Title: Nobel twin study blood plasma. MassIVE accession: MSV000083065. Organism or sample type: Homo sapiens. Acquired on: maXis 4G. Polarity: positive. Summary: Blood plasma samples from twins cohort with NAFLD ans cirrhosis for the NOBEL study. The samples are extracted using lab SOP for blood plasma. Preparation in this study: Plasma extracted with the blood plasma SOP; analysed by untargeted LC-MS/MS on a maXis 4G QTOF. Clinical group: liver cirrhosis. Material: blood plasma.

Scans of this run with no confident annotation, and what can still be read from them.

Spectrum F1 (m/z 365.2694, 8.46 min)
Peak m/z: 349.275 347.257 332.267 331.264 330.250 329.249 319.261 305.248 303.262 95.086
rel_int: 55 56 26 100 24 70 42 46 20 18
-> Tentative composition C22H37O4+.

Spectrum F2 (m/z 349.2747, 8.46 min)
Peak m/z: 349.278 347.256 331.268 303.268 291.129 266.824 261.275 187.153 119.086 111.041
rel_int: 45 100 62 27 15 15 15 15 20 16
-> The ion is C22H37O3+. A better scan would help confirm this.

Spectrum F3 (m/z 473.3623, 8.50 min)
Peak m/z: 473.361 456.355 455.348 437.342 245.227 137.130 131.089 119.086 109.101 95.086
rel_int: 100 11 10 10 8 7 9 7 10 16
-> The ion is C30H49O4+.

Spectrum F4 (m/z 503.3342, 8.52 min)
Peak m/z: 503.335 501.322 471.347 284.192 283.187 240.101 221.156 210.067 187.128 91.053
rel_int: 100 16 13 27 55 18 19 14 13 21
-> Tentative composition C28H48NaO6+. A better scan would help confirm this.

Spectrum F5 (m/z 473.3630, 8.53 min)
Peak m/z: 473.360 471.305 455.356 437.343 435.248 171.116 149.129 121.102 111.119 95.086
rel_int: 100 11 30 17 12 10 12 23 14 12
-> Tentative composition C30H49O4+.

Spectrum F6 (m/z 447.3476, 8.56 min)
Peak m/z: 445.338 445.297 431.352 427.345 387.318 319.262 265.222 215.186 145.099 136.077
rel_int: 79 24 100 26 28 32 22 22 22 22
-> Unknown.

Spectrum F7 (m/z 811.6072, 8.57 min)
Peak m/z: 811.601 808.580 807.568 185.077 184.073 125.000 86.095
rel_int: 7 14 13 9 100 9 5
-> Probably PC 38:4, C46H84NO8P, as [M+H]+. What was isolated is the M+1 isotope of that ion.

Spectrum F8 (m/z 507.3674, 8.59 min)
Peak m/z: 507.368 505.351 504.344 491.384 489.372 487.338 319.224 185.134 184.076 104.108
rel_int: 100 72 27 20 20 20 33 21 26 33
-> Not annotated.

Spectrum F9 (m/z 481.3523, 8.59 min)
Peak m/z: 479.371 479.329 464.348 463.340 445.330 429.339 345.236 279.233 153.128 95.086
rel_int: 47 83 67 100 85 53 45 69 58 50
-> Tentative composition C28H49O6+. This ion alone may not settle the call.

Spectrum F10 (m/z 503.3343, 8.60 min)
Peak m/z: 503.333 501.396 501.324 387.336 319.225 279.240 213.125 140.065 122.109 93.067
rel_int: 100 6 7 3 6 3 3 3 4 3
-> Tentative composition C28H48NaO6+.

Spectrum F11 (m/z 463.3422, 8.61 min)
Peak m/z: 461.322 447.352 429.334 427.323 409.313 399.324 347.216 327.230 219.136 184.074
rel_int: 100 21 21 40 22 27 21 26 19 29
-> Tentative composition C28H47O5+.

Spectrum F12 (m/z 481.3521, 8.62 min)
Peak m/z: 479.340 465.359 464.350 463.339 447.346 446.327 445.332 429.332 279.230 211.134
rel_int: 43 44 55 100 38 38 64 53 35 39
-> Tentative composition C28H49O6+. This ion alone may not settle the call.

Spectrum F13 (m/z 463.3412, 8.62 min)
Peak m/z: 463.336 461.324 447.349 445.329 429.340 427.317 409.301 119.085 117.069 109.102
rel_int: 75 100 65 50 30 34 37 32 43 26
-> Losses from the precursor: H2O to 445.329.

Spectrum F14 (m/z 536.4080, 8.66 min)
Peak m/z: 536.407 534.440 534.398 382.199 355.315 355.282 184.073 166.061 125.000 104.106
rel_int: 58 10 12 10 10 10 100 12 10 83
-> A weak lead: LPC O-20:1, C28H58NO6P, [M+H]+.
Fragment ions: 104.106 = C5H14NO+; 125.000 = C2H6O4P+; 166.061 = C9H10O3+•; 184.073 = C5H15NO4P+; 536.407 = precursor

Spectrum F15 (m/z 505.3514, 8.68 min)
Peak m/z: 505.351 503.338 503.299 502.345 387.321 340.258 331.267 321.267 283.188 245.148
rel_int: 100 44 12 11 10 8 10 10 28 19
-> Tentative composition C30H49O6+.
